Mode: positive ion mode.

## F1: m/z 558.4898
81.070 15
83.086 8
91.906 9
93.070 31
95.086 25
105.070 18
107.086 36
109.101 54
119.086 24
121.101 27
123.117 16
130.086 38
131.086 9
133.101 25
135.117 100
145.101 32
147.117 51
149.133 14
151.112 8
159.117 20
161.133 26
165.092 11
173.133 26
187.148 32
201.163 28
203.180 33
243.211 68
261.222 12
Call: Best ion formula, uncertain: C36H64NO3+. Observed at 664 s.
Annotated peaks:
  261.222 C18H29O+
  243.211 C18H27+
  203.180 C15H23+
  201.163 C15H21+
  187.148 C14H19+
  173.133 C13H17+
  165.092 C10H13O2+
  161.133 C12H17+
  159.117 C12H15+
  151.112 C10H15O+
  149.133 C11H17+
  147.117 C11H15+
  145.101 C11H13+
  135.117 C10H15+
  133.101 C10H13+
  131.086 C10H11+
  123.117 C9H15+
  121.101 C9H13+
  119.086 C9H11+
  109.101 C8H13+
  107.086 C8H11+
  105.070 C8H9+
  95.086 C7H11+
  93.070 C7H9+
  83.086 C6H11+
  81.070 C6H9+

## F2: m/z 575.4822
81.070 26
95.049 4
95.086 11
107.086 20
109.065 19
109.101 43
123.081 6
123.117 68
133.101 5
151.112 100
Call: Candidate ion formulas, none certain: C40H63O2+ (score 0.88, explains 98%). Assuming C40H63O2+: fragment formulas: 151.112 C10H15O+, 133.101 C10H13+, 123.117 C9H15+, 123.081 C8H11O+, 109.101 C8H13+, 109.065 C7H9O+, 107.086 C8H11+, 95.086 C7H11+, 95.049 C6H7O+, 81.070 C6H9+. Observed at 666 s.

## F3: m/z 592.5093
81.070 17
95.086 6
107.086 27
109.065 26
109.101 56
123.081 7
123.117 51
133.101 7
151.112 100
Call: Candidate ion formulas, none certain: C40H66NO2+ (score 0.87, explains 100%). Assuming C40H66NO2+: assigned ions: 151.112 C10H15O+, 133.101 C10H13+, 123.117 C9H15+, 123.081 C8H11O+, 109.101 C8H13+, 109.065 C7H9O+, 107.086 C8H11+, 95.086 C7H11+, 81.070 C6H9+. Observed at 668 s.

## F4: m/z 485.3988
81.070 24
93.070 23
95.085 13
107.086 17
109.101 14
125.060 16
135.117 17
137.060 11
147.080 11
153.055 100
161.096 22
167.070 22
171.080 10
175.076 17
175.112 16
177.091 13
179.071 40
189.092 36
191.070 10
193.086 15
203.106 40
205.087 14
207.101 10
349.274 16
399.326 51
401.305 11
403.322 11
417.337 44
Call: Best ion formula, uncertain: C32H53O3+. Observed at 671 s.
Annotated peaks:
  417.337 C27H45O3+ (C5H8 lost)
  403.322 C26H43O3+ (C6H10 lost)
  401.305 C26H41O3+ (C6H12 lost)
  399.326 C27H43O2+ (C5H10O lost)
  349.274 C22H37O3+ (C10H16 lost)
  207.101 C12H15O3+
  205.087 C12H13O3+
  203.106 C13H15O2+
  193.086 C11H13O3+
  191.070 C11H11O3+
  189.092 C12H13O2+
  179.071 C10H11O3+
  177.091 C11H13O2+
  175.112 C12H15O+
  175.076 C11H11O2+
  171.080 C12H11O+
  167.070 C9H11O3+
  161.096 C11H13O+
  153.055 C8H9O3+
  147.080 C10H11O+
  137.060 C8H9O2+
  135.117 C10H15+
  125.060 C7H9O2+
  109.101 C8H13+
  107.086 C8H11+
  95.085 C7H11+
  93.070 C7H9+
  81.070 C6H9+

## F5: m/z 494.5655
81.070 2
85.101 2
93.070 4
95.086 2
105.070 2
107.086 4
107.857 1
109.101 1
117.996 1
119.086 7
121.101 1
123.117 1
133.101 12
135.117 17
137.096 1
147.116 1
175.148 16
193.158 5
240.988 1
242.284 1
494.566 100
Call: Candidate ion formulas, none certain: C34H72N+ (score 0.63, explains 83%). Assuming C34H72N+: peaks explained: 242.284 C16H36N+, 85.101 C6H13+. Observed at 673 s.

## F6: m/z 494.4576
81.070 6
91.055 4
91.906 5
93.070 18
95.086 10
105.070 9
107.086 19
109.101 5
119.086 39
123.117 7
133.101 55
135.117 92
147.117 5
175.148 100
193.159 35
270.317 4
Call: Best ion formula, uncertain: C31H60NO3+. Observed at 675 s.
Annotated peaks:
  270.317 C18H40N+
  193.159 C13H21O+
  175.148 C13H19+
  147.117 C11H15+
  135.117 C10H15+
  133.101 C10H13+
  123.117 C9H15+
  119.086 C9H11+
  109.101 C8H13+
  107.086 C8H11+
  105.070 C8H9+
  95.086 C7H11+
  93.070 C7H9+
  91.055 C7H7+
  81.070 C6H9+

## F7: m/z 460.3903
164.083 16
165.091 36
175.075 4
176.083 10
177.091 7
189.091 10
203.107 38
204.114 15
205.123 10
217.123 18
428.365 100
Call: Mass differences fit CH4O to 428.365. Candidate ion formulas, none certain: C28H50N3O2+ (score 0.41, explains 97%). Observed at 676 s.

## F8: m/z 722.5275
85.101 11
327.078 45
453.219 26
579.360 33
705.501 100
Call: Best ion formula, uncertain: C45H73NO4P+. Observed at 691 s.
Possible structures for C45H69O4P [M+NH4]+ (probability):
  0.20 tris(4-nonylphenyl) phosphate, CCCCCCCCCc1ccc(OP(=O)(Oc2ccc(CCCCCCCCC)cc2)Oc2ccc(CCCCCCCCC)cc2)cc1
  0.05 tris(2-nonylphenyl) phosphate, CCCCCCCCCc1ccccc1OP(=O)(Oc1ccccc1CCCCCCCCC)Oc1ccccc1CCCCCCCCC
  0.03 (3-nonylphenyl) bis(4-nonylphenyl) phosphate, CCCCCCCCCc1ccc(OP(=O)(Oc2ccc(CCCCCCCCC)cc2)Oc2cccc(CCCCCCCCC)c2)cc1
  0.03 CC(C)CCCCCCc1ccc(OP(=O)(Oc2ccc(CCCCCCC(C)C)cc2)Oc2ccc(CCCCCCC(C)C)cc2)cc1 (in silico)
  0.69 none of these
Annotated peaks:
  705.501 C45H70O4P+ (NH3 lost)
  579.360 C36H52O4P+ (C9H21N lost)
  453.219 C27H34O4P+
  327.078 C18H16O4P+
  85.101 C6H13+

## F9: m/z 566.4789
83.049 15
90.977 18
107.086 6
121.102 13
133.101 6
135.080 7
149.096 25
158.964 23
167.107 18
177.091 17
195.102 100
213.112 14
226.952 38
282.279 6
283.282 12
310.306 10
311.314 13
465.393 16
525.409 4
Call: Best ion formula, uncertain: C34H64NO5+. Observed at 695 s.
Annotated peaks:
  465.393 C29H53O4+ (C5H11NO lost)
  282.279 C18H36NO+
  213.112 C11H17O4+
  195.102 C11H15O3+
  177.091 C11H13O2+
  167.107 C10H15O2+
  149.096 C10H13O+
  135.080 C9H11O+
  133.101 C10H13+
  121.102 C9H13+
  107.086 C8H11+
  83.049 C5H7O+

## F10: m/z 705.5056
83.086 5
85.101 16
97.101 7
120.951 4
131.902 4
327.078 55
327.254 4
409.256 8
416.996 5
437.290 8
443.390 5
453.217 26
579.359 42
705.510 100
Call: Best ion formula, uncertain: C40H74KO7+. This ion alone may not settle the call. Observed at 697 s.

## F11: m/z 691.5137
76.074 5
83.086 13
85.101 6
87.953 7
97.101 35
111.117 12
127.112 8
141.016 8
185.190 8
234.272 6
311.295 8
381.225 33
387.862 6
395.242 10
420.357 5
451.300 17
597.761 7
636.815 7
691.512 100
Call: By mass alone: 127.112 C8H15O+, 111.117 C8H15+, 97.101 C7H13+, 85.101 C6H13+, 83.086 C6H11+. Observed at 698 s.

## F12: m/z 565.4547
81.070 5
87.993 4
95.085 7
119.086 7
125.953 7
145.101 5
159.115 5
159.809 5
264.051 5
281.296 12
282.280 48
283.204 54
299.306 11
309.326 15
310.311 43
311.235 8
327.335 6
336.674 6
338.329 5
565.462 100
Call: By mass alone: 145.101 C11H13+, 119.086 C9H11+, 95.085 C7H11+, 81.070 C6H9+. Observed at 699 s.

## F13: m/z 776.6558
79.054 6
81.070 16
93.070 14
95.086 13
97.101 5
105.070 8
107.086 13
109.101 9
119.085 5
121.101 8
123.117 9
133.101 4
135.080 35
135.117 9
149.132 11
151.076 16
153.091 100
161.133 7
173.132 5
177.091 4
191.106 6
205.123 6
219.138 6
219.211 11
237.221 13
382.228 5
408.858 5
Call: By mass alone: 173.132 C13H17+, 161.133 C12H17+, 149.132 C11H17+, 135.117 C10H15+, 123.117 C9H15+, 121.101 C9H13+, 109.101 C8H13+, 107.086 C8H11+, 105.070 C8H9+, 95.086 C7H11+, 93.070 C7H9+, 81.070 C6H9+, 79.054 C6H7+. Observed at 711 s.

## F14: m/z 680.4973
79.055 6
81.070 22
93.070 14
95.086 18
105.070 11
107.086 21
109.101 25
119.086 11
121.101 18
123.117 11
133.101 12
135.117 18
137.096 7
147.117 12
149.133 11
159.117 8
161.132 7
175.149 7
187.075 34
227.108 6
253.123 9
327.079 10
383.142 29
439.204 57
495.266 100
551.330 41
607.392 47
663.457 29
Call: By mass alone: 161.132 C12H17+, 159.117 C12H15+, 149.133 C11H17+, 147.117 C11H15+, 137.096 C9H13O+, 135.117 C10H15+, 133.101 C10H13+, 123.117 C9H15+, 121.101 C9H13+, 119.086 C9H11+, 109.101 C8H13+, 107.086 C8H11+, 105.070 C8H9+, 95.086 C7H11+, 93.070 C7H9+, 81.070 C6H9+, 79.055 C6H7+. Observed at 718 s.

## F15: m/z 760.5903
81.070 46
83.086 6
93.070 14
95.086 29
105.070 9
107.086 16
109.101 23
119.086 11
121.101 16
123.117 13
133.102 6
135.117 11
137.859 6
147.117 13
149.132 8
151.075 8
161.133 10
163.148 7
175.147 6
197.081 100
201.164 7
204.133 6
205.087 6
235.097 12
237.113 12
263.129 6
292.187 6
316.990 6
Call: By mass alone: 163.148 C12H19+, 161.133 C12H17+, 149.132 C11H17+, 147.117 C11H15+, 135.117 C10H15+, 133.102 C10H13+, 123.117 C9H15+, 121.101 C9H13+, 119.086 C9H11+, 109.101 C8H13+, 107.086 C8H11+, 105.070 C8H9+, 95.086 C7H11+, 93.070 C7H9+, 83.086 C6H11+, 81.070 C6H9+. Observed at 722 s.

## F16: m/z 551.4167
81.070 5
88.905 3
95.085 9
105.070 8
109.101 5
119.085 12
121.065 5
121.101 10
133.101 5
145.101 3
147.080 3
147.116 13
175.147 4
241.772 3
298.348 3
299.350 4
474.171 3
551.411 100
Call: Candidate ion formulas, none certain: C29H59O9+ (score 0.71, explains 72%); C30H55N4O5+ (score 0.09, explains 76%). If right, neutral C29H58O9, [M+H]+. Assuming C29H59O9+: fragment formulas: 147.116 C11H15+, 147.080 C10H11O+, 145.101 C11H13+, 133.101 C10H13+, 121.101 C9H13+, 121.065 C8H9O+, 119.085 C9H11+, 109.101 C8H13+, 105.070 C8H9+, 95.085 C7H11+, 81.070 C6H9+. Observed at 727 s.

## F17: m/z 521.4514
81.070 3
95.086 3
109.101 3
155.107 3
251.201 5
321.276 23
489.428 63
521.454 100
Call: By mass alone: 81.070 C6H9+. Candidate ion formulas, none certain: C28H61N2O6+ (score 0.15, explains 83%). Observed at 754 s.

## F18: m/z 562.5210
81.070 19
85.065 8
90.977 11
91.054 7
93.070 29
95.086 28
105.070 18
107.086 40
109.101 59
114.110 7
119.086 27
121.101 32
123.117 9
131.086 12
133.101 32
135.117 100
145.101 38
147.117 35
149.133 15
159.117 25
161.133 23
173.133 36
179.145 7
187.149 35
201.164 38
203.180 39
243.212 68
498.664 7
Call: Best ion formula, uncertain: C36H68NO3+. Observed at 759 s.
Annotated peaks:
  243.212 C18H27+
  203.180 C15H23+
  201.164 C15H21+
  187.149 C14H19+
  173.133 C13H17+
  161.133 C12H17+
  159.117 C12H15+
  149.133 C11H17+
  147.117 C11H15+
  145.101 C11H13+
  135.117 C10H15+
  133.101 C10H13+
  131.086 C10H11+
  123.117 C9H15+
  121.101 C9H13+
  119.086 C9H11+
  109.101 C8H13+
  107.086 C8H11+
  105.070 C8H9+
  95.086 C7H11+
  93.070 C7H9+
  91.054 C7H7+
  85.065 C5H9O+
  81.070 C6H9+

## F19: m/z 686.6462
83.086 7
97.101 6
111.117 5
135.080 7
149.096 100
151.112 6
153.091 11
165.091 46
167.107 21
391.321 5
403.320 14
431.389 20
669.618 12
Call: [M+NH4]+ of C45H80O3; a weak lead is CCCCCCCCCCCCCCCC(=O)Oc1c(C)c(C)c2c(c1C)CCC(C)(CCCC(C)CCCC(C)CCCC(C)C)O2 or something close to it. Class: Prenol lipids. Observed at 794 s.
Possible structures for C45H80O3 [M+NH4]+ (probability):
  0.68 CCCCCCCCCCCCCCCC(=O)Oc1c(C)c(C)c2c(c1C)CCC(C)(CCCC(C)CCCC(C)CCCC(C)C)O2
  0.10 CCCCCCCCCCCCCCCCC1(C)CCc2c(C)c(OC(=O)CCCCCCCCCCCCCCC)c(C)c(C)c2O1
  0.22 none of these
Annotated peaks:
  669.618 C45H81O3+ (NH3 lost)
  431.389 C29H51O2+
  403.320 C26H43O3+
  391.321 C25H43O3+
  167.107 C10H15O2+
  165.091 C10H13O2+
  153.091 C9H13O2+
  151.112 C10H15O+
  149.096 C10H13O+
  135.080 C9H11O+
  111.117 C8H15+
  97.101 C7H13+
  83.086 C6H11+

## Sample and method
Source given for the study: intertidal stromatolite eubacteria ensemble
Mass spectrometer: Q Exactive
Preparation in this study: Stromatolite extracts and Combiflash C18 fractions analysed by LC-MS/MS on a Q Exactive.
Setting: intertidal pool
Project: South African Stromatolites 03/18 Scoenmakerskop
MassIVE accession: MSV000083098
